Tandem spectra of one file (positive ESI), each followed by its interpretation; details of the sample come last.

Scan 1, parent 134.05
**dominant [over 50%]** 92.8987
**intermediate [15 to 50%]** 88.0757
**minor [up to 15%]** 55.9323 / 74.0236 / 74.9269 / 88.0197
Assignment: Likely inorganic or metal-containing ion. A better scan would help confirm this. Retention 1.2 min.

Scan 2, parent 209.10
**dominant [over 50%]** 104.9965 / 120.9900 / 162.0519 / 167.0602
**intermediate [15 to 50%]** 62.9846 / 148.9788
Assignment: Likely inorganic or metal-containing ion. A better scan would help confirm this. Retention 1.2 min.

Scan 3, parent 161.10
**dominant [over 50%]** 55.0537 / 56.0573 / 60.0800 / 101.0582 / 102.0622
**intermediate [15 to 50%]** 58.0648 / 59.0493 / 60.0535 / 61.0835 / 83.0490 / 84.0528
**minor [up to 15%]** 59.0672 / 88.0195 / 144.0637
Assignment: Likely inorganic or metal-containing ion. A better scan would help confirm this. Retention 1.2 min.

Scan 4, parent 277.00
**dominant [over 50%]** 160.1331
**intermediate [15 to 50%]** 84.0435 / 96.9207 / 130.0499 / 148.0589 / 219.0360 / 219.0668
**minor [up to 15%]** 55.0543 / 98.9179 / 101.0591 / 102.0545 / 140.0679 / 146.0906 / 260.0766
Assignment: Likely inorganic or metal-containing ion. A better scan would help confirm this. Retention 1.2 min.

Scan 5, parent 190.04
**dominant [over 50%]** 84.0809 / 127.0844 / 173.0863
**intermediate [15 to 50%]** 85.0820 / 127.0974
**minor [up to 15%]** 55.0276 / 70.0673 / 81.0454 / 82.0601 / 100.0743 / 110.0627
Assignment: Likely inorganic or metal-containing ion. A better scan would help confirm this. Retention 1.2 min.

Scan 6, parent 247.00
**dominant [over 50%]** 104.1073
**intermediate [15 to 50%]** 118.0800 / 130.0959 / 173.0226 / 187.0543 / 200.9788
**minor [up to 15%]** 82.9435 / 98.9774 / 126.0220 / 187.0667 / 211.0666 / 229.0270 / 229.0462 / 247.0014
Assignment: Likely inorganic or metal-containing ion. A better scan would help confirm this. Retention 1.2 min.

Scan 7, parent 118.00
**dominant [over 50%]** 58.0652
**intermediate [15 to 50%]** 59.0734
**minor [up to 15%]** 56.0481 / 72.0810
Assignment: Likely inorganic or metal-containing ion. A better scan would help confirm this. Retention 1.2 min.

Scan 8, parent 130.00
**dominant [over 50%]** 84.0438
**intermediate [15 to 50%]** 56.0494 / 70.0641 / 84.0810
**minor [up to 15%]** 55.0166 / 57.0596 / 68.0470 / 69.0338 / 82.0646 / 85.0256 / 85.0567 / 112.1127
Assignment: Likely inorganic or metal-containing ion. A better scan would help confirm this. Retention 1.2 min.

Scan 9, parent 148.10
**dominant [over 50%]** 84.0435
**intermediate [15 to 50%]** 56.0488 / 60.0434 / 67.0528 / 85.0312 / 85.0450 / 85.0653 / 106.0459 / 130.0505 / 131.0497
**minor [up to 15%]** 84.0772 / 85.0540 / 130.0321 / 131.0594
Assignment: Likely inorganic or metal-containing ion. A better scan would help confirm this. Retention 1.2 min.

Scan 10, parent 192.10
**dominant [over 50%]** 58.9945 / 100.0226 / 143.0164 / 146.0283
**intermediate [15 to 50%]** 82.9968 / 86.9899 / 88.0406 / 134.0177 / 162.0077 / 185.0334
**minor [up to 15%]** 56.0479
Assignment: Likely inorganic or metal-containing ion. A better scan would help confirm this. Retention 1.2 min.

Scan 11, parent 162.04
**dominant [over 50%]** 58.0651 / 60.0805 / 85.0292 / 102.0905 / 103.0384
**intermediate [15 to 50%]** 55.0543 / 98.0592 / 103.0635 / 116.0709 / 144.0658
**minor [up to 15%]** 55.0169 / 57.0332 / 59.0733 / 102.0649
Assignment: Low-mass fragments fit 58.0651 C3H8N+, 57.0332 C3H5O+. No confident formula. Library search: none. The spectrum may be mixed. Retention 1.2 min.

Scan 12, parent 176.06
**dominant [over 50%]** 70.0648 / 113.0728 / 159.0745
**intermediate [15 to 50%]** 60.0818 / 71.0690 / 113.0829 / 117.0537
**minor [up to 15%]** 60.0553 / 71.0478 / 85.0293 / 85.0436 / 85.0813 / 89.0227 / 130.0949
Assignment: Likely inorganic or metal-containing ion. A better scan would help confirm this. Retention 1.2 min.

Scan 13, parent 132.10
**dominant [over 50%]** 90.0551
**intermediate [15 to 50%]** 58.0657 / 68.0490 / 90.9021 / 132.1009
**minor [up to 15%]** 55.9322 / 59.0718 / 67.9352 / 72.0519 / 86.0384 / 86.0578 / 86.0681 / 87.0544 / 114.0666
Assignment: No confident formula. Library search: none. The spectrum may be mixed. Retention 1.2 min.

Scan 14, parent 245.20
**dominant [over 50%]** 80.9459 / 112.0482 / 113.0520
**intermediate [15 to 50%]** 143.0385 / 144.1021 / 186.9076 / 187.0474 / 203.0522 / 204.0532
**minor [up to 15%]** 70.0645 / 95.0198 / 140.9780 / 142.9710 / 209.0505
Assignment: Likely inorganic or metal-containing ion. A better scan would help confirm this. Retention 1.2 min.

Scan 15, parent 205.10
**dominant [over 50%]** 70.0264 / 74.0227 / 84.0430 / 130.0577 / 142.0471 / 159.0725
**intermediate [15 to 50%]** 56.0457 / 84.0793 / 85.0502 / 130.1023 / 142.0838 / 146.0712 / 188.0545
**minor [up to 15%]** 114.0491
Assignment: Likely inorganic or metal-containing ion. A better scan would help confirm this. Retention 1.2 min.

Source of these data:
Species: Mus musculus
Acquired on: ABI Sciex 5600 TripleTOF
Study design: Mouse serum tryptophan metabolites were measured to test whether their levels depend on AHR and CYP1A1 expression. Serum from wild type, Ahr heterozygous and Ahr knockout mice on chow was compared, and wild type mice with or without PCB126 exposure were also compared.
This injection: material: serum; genotype: wild type; treatment: untreated control; chromatography: Reversed phase; ACQUITY UPLC BEH C18 (100 x 2.1mm,1.7um)
Data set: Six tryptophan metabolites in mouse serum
